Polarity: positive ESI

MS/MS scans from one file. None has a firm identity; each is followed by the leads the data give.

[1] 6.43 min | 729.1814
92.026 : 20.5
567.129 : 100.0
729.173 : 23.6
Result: Losses from the precursor: C6H10O5 to 567.129. Best ion formula, uncertain: C38H33O15+. Estimated probability 0.64.
Possible structures for C38H32O15 [M+H]+ (probability): COc1cc(O)c2c(=O)cc(-c3ccc(OC)c(-c4c(OC5OC(CO)C(O)C(O)C5O)cc(O)c5c(=O)cc(-c6ccc(O)cc6)oc45)c3)oc2c1: 8%; COc1ccc(-c2cc(=O)c3c(O)cc(O)c(-c4cc(-c5cc(=O)c6c(O)cc(OC7OC(CO)C(O)C(O)C7O)cc6o5)ccc4OC)c3o2)cc1: 8%; not listed: 84%

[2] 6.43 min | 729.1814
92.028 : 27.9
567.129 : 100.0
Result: Losses from the precursor: C6H10O5 to 567.129. Best ion formula, uncertain: C38H33O15+. Estimated probability 0.64.
Possible structures for C38H32O15 [M+H]+ (probability): COc1cc(O)c2c(=O)cc(-c3ccc(OC)c(-c4c(OC5OC(CO)C(O)C(O)C5O)cc(O)c5c(=O)cc(-c6ccc(O)cc6)oc45)c3)oc2c1: 8%; COc1ccc(-c2cc(=O)c3c(O)cc(O)c(-c4cc(-c5cc(=O)c6c(O)cc(OC7OC(CO)C(O)C(O)C7O)cc6o5)ccc4OC)c3o2)cc1: 8%; not listed: 84%

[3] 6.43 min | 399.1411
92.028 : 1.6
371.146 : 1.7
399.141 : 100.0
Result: Losses from the precursor: CO to 371.146. Best ion formula, uncertain: C20H24NaO7+. Estimated probability 0.81.

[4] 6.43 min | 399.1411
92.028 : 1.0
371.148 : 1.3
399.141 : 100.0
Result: Best ion formula, uncertain: C20H24NaO7+. Estimated probability 0.81.

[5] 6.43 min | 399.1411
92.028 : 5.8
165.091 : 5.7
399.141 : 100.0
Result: Best ion formula, uncertain: C20H24NaO7+. This scan alone may not settle the call.

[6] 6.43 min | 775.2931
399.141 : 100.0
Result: Best ion formula, uncertain: C40H48NaO14+. Estimated probability 0.82.

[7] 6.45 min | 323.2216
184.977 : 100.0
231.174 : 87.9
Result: Ion formula C19H31O4+; adduct and structure open. May be an in-source fragment. Much of the strong signal is not assigned to this ion.

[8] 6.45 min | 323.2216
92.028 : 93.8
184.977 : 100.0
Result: Ion formula C19H31O4+; adduct and structure open. May be an in-source fragment. Much of the strong signal is not assigned to this ion.

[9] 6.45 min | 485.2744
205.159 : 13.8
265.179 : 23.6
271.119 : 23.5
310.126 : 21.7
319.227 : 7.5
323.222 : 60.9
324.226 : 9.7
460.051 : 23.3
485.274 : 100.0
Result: Losses from the precursor: C6H10O5 to 323.222. Ion formula C25H41O9+; adduct and structure open. This scan alone may not settle the call. Estimated probability 0.94.

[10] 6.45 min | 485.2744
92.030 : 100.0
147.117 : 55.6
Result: Best ion formula, uncertain: C25H41O9+. This scan alone may not settle the call. Much of the strong signal is not assigned to this ion.

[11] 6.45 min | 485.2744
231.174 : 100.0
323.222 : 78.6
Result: Losses from the precursor: C6H10O5 to 323.222. Ion formula C25H41O9+; adduct and structure open. This scan alone may not settle the call. Estimated probability 0.94.

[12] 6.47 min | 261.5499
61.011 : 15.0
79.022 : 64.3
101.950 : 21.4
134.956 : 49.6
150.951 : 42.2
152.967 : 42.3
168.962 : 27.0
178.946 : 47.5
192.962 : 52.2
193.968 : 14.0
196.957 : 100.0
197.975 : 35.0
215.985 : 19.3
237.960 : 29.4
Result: Likely inorganic or metal-containing ion. Estimated probability 0.80.

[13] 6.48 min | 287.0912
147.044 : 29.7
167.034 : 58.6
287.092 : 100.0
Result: Assigned ions: 167.034 C8H7O4+, 147.044 C9H7O2+. [M+H]+ of C16H14O5, probably Sakuranetin, COc1cc(O)c2c(c1)OC(c1ccc(O)cc1)CC2=O. Class: Flavonoids. Estimated probability 0.74.
Possible structures for C16H14O5 [M+H]+ (probability): Sakuranetin, COc1cc(O)c2c(c1)OC(c1ccc(O)cc1)CC2=O: 74%; Helichrysetin, COc1cc(O)cc(O)c1C(=O)C=Cc1ccc(O)cc1: 4%; not listed: 22%

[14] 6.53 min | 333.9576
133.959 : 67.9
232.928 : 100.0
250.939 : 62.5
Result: Likely inorganic or metal-containing ion. Estimated probability 0.80.

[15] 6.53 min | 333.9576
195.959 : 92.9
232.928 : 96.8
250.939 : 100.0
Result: Likely inorganic or metal-containing ion. Estimated probability 0.80.

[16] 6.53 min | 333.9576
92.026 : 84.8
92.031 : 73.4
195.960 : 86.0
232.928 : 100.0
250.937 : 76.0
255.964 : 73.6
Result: Likely inorganic or metal-containing ion. Estimated probability 0.80.

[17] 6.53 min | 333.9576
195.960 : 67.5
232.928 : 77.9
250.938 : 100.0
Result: Likely inorganic or metal-containing ion. Estimated probability 0.80.

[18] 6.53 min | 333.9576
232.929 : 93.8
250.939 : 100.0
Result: Likely inorganic or metal-containing ion. This scan alone may not settle the call. Estimated probability 0.78.

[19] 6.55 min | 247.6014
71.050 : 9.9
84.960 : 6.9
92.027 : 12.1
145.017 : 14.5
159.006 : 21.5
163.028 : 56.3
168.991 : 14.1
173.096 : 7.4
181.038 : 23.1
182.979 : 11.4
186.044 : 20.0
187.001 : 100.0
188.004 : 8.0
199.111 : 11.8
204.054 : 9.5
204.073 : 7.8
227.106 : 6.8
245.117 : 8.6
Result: No formula scored well. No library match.

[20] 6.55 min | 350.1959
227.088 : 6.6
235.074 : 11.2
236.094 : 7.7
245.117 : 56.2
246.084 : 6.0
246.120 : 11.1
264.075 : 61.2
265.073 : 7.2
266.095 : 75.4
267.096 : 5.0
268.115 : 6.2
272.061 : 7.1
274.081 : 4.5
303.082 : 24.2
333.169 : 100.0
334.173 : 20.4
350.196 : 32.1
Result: Losses from the precursor: NH3 to 333.169. Main product ions: 333.169 C19H25O5+, 245.117 C15H17O3+. Best ion formula, uncertain: C19H28NO5+. Much of the strong signal is not assigned to this ion.

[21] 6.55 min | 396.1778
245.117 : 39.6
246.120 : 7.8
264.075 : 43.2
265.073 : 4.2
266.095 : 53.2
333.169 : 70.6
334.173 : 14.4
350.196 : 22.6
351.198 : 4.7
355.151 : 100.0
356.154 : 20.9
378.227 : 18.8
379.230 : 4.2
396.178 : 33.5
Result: Fragment formulas: 355.151 C19H24NaO5+, 333.169 C19H25O5+. Best ion formula, uncertain: C21H27NNaO5+. Estimated probability 0.61.

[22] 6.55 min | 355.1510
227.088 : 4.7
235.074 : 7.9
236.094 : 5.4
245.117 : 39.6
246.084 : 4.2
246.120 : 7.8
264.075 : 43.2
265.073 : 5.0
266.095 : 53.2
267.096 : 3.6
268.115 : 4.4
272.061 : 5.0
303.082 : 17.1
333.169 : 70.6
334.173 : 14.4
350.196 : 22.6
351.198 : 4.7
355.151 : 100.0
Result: Ion formula C19H24NaO5+; adduct and structure open. This ion alone may not settle the call.

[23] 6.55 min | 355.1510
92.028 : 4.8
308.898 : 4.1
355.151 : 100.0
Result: Ion formula C19H24NaO5+; adduct and structure open. This ion alone may not settle the call.

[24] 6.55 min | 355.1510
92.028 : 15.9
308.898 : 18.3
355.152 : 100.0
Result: Ion formula C19H24NaO5+; adduct and structure open. This ion alone may not settle the call.

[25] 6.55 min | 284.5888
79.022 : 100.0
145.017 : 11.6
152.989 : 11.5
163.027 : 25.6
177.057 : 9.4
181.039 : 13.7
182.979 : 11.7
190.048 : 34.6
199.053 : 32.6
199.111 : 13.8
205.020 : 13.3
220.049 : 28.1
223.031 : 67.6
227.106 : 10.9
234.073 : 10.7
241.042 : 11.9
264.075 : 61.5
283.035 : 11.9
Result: No formula scored well. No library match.
